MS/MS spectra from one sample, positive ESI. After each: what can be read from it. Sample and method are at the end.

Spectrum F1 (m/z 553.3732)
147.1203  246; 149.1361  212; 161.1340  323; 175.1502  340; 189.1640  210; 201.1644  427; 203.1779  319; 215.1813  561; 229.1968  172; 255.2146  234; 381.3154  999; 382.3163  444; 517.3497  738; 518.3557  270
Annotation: The ion is C31H53O8+. Observed at 6.0 min.

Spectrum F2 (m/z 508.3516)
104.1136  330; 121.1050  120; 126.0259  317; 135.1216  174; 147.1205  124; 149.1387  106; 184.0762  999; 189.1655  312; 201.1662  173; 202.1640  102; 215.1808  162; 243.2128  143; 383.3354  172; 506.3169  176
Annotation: No confident formula. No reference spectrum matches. Observed at 6.2 min.

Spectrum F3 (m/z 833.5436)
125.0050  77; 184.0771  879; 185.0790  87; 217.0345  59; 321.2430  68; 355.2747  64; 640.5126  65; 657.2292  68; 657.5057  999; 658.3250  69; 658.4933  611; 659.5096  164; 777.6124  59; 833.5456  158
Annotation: Best ion formula, uncertain: C46H78N2O9P+. Confidence 0.61. Observed at 8.1 min.
Annotated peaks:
- m/z 184.0771 C12H10NO+
- m/z 321.2430 C20H33O3+
- m/z 833.5456 C46H78N2O9P+ (precursor)

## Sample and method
Source given for the study: animalia
Instrument: maXis
Preparation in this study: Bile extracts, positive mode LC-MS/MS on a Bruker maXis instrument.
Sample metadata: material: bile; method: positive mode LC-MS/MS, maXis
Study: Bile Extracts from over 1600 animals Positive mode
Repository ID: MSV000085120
